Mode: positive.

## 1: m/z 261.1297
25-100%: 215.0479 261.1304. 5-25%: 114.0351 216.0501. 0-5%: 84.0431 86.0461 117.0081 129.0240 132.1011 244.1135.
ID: Tentative composition C10H22NaO6+. Another ion of the same compound would help confirm this. Eluted at 1.7 min.

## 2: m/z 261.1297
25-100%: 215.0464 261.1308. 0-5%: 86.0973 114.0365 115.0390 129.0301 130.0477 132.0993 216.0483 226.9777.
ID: Tentative composition C10H22NaO6+. Another ion of the same compound would help confirm this. Eluted at 1.7 min.

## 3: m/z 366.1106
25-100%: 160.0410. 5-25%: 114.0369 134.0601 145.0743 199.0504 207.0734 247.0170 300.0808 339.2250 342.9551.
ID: Composition C16H20N3O5S+; not identified further. This scan alone may not settle the call. Eluted at 2.0 min.

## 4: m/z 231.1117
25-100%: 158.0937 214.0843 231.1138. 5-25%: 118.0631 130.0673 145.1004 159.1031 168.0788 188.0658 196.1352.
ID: Tentative composition C13H15N2O2+. This scan alone may not settle the call. Much of the strong signal is not assigned to this ion. Eluted at 2.2 min.

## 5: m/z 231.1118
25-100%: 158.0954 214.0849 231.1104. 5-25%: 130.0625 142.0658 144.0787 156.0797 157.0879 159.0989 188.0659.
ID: Precursor loses NH3 to 214.0849, C2H5NO2 to 156.0797. Ranked ion formulas (unconfirmed): C13H15N2O2+, score 0.94. The first would be C13H14N2O2 as [M+H]+. Under C13H15N2O2+: peaks explained: 214.0849 C13H12NO2+, 158.0954 C11H12N+, 156.0797 C11H10N+, 142.0658 C10H8N+. Eluted at 2.2 min.

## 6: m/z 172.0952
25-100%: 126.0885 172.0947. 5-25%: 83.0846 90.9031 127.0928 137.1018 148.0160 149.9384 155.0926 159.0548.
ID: Precursor loses CH2O2 to 126.0885. Low-mass fragments fit 83.0846 C6H11+. Eluted at 2.2 min.

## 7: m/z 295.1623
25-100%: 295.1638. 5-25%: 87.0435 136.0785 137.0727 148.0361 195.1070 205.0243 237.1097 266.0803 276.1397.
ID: Tentative composition C13H24N2NaO4+. This scan alone may not settle the call. Eluted at 2.2 min.

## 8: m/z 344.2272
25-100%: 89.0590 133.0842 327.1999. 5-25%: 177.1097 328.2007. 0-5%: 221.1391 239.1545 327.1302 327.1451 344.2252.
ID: [M+NH4]+ of C14H30O8, probably heptaethylene glycol, OCCOCCOCCOCCOCCOCCOCCO. Likely class: Organooxygen compounds. This scan alone may not settle the call. Eluted at 2.3 min.
Assigned peaks: 89.0590 C4H9O2+ (piece *CCOCCO); 327.1999 C14H31O8+ (loss of NH3); 344.2252 C14H34NO8+ (precursor)
Structure candidates for C14H30O8 [M+NH4]+, most likely first: heptaethylene glycol, OCCOCCOCCOCCOCCOCCOCCO (0.89); none of these (0.11)

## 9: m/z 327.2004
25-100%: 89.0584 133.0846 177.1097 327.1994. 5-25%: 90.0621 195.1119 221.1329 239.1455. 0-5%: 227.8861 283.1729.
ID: Composition C14H31O8+; not identified further. This scan alone may not settle the call. Eluted at 2.3 min.

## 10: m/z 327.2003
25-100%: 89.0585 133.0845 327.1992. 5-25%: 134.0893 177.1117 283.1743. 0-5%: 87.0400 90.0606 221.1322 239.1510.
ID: C14H30O8, seen as [M+H]+; assigned to heptaethylene glycol, OCCOCCOCCOCCOCCOCCOCCO. Likely class: Organooxygen compounds. This scan alone may not settle the call. Eluted at 2.3 min.
Assigned peaks: 89.0585 C4H9O2+ (piece *CCOCCO); 283.1743 C12H27O7+ (loss of C2H4O); 327.1992 C14H31O8+ (precursor)
Structure candidates for C14H30O8 [M+H]+, most likely first: heptaethylene glycol, OCCOCCOCCOCCOCCOCCOCCO (0.92); none of these (0.08)

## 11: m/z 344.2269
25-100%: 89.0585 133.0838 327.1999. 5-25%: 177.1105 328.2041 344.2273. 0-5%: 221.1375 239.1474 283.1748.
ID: [M+NH4]+ of C14H30O8, probably heptaethylene glycol, OCCOCCOCCOCCOCCOCCOCCO. Likely class: Organooxygen compounds. This scan alone may not settle the call. Eluted at 2.3 min.
Assigned peaks: 89.0585 C4H9O2+ (piece *CCOCCO); 327.1999 C14H31O8+ (loss of NH3); 344.2273 C14H34NO8+ (precursor)
Structure candidates for C14H30O8 [M+NH4]+, most likely first: heptaethylene glycol, OCCOCCOCCOCCOCCOCCOCCO (0.89); none of these (0.11)

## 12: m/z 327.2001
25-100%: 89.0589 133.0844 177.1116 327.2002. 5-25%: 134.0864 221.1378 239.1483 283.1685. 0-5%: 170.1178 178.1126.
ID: Tentative composition C14H31O8+. This scan alone may not settle the call. Eluted at 2.4 min.
Assigned peaks: 89.0589 C4H9O2+; 221.1378 C10H21O5+; 239.1483 C10H23O6+ (loss of C4H8O2); 327.2002 C14H31O8+ (precursor)

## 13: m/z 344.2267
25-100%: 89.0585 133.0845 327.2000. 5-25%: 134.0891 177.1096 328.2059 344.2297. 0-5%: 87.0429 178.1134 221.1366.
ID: [M+NH4]+ of C14H30O8, probably heptaethylene glycol, OCCOCCOCCOCCOCCOCCOCCO. Likely class: Organooxygen compounds. This scan alone may not settle the call. Eluted at 2.4 min.
Assigned peaks: 89.0585 C4H9O2+ (piece *CCOCCO); 327.2000 C14H31O8+ (loss of NH3); 344.2297 C14H34NO8+ (precursor)
Structure candidates for C14H30O8 [M+NH4]+, most likely first: heptaethylene glycol, OCCOCCOCCOCCOCCOCCOCCO (0.89); none of these (0.11)

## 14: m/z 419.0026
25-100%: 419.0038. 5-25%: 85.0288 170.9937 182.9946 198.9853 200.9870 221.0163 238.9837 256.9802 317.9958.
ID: Tentative composition C12H19Cl3NaO8+. This scan alone may not settle the call. Eluted at 2.4 min.

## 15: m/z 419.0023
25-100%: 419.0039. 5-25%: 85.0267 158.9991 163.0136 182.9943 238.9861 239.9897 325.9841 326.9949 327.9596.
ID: Tentative composition C12H19Cl3NaO8+. This scan alone may not settle the call. Eluted at 2.4 min.

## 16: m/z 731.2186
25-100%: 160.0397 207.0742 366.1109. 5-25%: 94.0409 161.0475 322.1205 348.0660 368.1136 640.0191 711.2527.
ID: Tentative composition C32H39N6O10S2+. Eluted at 2.5 min.
Assigned peaks: 94.0409 C6H6O+•; 160.0397 C9H6NO2+; 161.0475 C9H7NO2+•

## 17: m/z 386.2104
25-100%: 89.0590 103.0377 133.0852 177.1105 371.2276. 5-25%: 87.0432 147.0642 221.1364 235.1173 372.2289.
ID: Probably not a sample metabolite as such: magnesium adduct ion, MgC13H34N2O9+. This scan alone may not settle the call. Eluted at 2.5 min.

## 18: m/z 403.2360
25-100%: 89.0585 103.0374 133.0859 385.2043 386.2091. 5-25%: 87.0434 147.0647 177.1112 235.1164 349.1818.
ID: Probably not a sample metabolite as such: magnesium adduct ion, MgC14H36N4O6Na+. Eluted at 2.5 min.

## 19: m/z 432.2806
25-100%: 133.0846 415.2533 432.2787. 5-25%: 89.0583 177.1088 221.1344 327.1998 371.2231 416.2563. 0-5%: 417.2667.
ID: Composition C18H42NO10+; not identified further. Another ion of the same compound would help confirm this. Eluted at 2.6 min.

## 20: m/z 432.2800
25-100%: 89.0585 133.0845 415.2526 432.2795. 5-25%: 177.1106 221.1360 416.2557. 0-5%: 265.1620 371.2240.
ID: [M+NH4]+ of C18H38O10; best candidate, uncertain: Nonaethylene glycol, OCCOCCOCCOCCOCCOCCOCCOCCOCCO. Another ion of the same compound would help confirm this. Eluted at 2.6 min.
Assigned peaks: 89.0585 C4H9O2+; 415.2526 C18H39O10+ (loss of NH3); 432.2795 C18H42NO10+ (precursor)

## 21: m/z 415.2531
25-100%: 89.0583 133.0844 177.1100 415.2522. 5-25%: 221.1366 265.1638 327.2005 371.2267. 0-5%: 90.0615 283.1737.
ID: Composition C18H39O10+; not identified further. This scan alone may not settle the call. Eluted at 2.6 min.

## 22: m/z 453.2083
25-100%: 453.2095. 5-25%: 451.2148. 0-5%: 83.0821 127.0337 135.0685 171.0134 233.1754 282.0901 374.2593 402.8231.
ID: Tentative composition C24H31F2O6+. This scan alone may not settle the call. Eluted at 2.6 min.

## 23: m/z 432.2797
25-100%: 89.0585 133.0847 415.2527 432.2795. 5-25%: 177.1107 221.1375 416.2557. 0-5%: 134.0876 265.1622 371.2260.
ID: [M+NH4]+ of C18H38O10, probably Nonaethylene glycol, OCCOCCOCCOCCOCCOCCOCCOCCOCCO. Eluted at 2.6 min.
Assigned peaks: 89.0585 C4H9O2+ (piece *CCOCCO); 133.0847 C6H13O3+ (piece *CCOCCOCCO); 221.1375 C10H21O5+ (piece *CCOCCOCCOCCOCCO); 415.2527 C18H39O10+ (loss of NH3); 432.2795 C18H42NO10+ (precursor)
Structure candidates for C18H38O10 [M+NH4]+, most likely first: Nonaethylene glycol, OCCOCCOCCOCCOCCOCCOCCOCCOCCO (0.87); none of these (0.13)

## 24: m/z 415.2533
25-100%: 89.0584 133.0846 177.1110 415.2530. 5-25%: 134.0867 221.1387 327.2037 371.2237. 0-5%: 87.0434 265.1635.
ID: Composition C18H39O10+; not identified further. This scan alone may not settle the call. Eluted at 2.6 min.

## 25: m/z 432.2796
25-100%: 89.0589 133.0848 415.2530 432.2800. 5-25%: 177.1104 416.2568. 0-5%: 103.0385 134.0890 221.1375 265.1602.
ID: [M+NH4]+ of C18H38O10, probably Nonaethylene glycol, OCCOCCOCCOCCOCCOCCOCCOCCOCCO. Likely class: Organooxygen compounds. Eluted at 2.6 min.
Assigned peaks: 89.0589 C4H9O2+ (piece *CCOCCO); 133.0848 C6H13O3+ (piece *CCOCCOCCO); 221.1375 C10H21O5+ (piece *CCOCCOCCOCCOCCO); 415.2530 C18H39O10+ (loss of NH3); 432.2800 C18H42NO10+ (precursor)
Structure candidates for C18H38O10 [M+NH4]+, most likely first: Nonaethylene glycol, OCCOCCOCCOCCOCCOCCOCCOCCOCCO (0.87); none of these (0.13)

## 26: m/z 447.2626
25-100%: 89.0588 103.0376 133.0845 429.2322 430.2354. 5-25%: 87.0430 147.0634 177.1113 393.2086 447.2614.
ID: Low-mass fragments fit 89.0588 C4H9O2+, 87.0430 C4H7O2+. Eluted at 2.6 min.

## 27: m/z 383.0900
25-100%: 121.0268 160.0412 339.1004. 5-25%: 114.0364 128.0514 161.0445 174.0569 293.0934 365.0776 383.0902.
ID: Likely formula C16H18N2O7S ([M+H]+, ion C16H19N2O7S+). Eluted at 2.7 min.

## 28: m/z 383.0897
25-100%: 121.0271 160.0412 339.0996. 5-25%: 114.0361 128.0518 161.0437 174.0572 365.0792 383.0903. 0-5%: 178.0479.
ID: Likely formula C16H18N2O7S ([M+H]+, ion C16H19N2O7S+). Likely class: Carboxylic acids and derivatives. Eluted at 2.7 min.
Assigned peaks: 114.0361 C5H8NS+; 121.0271 C7H5O2+; 128.0518 C6H10NS+; 174.0572 C7H12NO2S+; 339.0996 C15H19N2O5S+ (loss of CO2); 365.0792 C16H17N2O6S+ (loss of H2O); 383.0903 C16H19N2O7S+ (precursor)
Structure candidates for C16H18N2O7S [M+H]+, most likely first: CC1(C)SC(C(NC(=O)C(=O)c2ccc(O)cc2)C(=O)O)NC1C(=O)O (in silico) (0.22); none of these (0.78)

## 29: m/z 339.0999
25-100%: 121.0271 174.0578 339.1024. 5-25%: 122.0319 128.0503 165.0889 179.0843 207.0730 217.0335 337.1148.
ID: Tentative composition C15H19N2O5S+. This scan alone may not settle the call. Eluted at 2.7 min.

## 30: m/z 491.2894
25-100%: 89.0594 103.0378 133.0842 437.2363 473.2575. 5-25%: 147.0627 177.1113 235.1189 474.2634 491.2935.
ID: Tentative composition C28H44O5P+. The call may need more than this one scan. Eluted at 2.7 min.

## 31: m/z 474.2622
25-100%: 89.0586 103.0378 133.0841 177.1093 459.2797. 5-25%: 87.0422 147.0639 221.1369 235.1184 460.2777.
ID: Low-mass fragments fit 103.0378 C4H7O3+, 89.0586 C4H9O2+. Eluted at 2.7 min.

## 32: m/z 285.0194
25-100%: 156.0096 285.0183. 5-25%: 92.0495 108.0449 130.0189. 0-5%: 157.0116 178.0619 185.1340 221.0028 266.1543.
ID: [M+H]+ of C10H9ClN4O2S, probably Sulfachloropyridazine, Nc1ccc(S(=O)(=O)Nc2ccc(Cl)nn2)cc1. Eluted at 2.7 min.
Assigned peaks: 92.0495 C6H6N+ (piece *c1ccc(N)cc1); 108.0449 C6H6NO+; 156.0096 C4H4N4OS+•; 285.0183 C10H10ClN4O2S+ (precursor)
Structure candidates for C10H9ClN4O2S [M+H]+, most likely first: Sulfachloropyridazine, Nc1ccc(S(=O)(=O)Nc2ccc(Cl)nn2)cc1 (0.88); Sulfaclozine, Nc1ccc(S(=O)(=O)Nc2cncc(Cl)n2)cc1 (0.04); none of these (0.08)

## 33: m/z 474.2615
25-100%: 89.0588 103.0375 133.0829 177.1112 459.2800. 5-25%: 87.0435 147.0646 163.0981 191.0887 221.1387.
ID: Low-mass fragments fit 89.0588 C4H9O2+, 87.0435 C4H7O2+. Eluted at 2.7 min.

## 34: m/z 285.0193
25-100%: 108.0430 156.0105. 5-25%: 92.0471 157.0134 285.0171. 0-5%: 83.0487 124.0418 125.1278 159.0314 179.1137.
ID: [M+H]+ of C10H9ClN4O2S, probably Sulfachloropyridazine, Nc1ccc(S(=O)(=O)Nc2ccc(Cl)nn2)cc1. Likely class: Benzene and substituted derivatives. Eluted at 2.8 min.
Assigned peaks: 108.0430 C4H4N4+•; 156.0105 C6H6NO2S+ (piece *S(=O)(=O)c1ccc(N)cc1); 285.0171 C10H10ClN4O2S+ (precursor)
Structure candidates for C10H9ClN4O2S [M+H]+, most likely first: Sulfachloropyridazine, Nc1ccc(S(=O)(=O)Nc2ccc(Cl)nn2)cc1 (0.89); Sulfaclozine, Nc1ccc(S(=O)(=O)Nc2cncc(Cl)n2)cc1 (0.04); none of these (0.07)

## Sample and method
Sample origin: Homo sapiens
Instrument: maXis
Preparation in this study: Dry fecal swabs extracted in 90% ethanol, resuspended in 50% methanol; reverse-phase C18 LC, positive electrospray, qTOF (maXis).
Study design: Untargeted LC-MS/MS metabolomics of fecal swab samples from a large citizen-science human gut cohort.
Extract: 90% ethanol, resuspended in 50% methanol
Clinical group: unhealthy (not otherwise specified)
Material: feces
Title: AmericanGut3K dataset
Tags: Fecal
